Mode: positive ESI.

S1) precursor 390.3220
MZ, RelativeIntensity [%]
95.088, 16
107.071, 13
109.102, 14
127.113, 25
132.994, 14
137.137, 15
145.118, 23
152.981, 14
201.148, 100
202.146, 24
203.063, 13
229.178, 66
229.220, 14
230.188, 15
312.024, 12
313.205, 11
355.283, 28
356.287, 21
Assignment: Best ion formula, uncertain: C21H44NO5+. tR 470 s.
Peak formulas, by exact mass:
355.283: C21H39O4+ loss of H2O + NH3
229.178: C13H25O3+
201.148: C11H21O3+
127.113: C8H15O+
109.102: C8H13+
107.071: C4H11O3+

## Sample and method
Source: Homo sapiens
MS platform: maXis
Clinical group: healthy
Material: skin swab, Foot
Method: C18 positive ESI, maXis Q-TOF
Time: week 9
Treatment: personal products resumed
Study: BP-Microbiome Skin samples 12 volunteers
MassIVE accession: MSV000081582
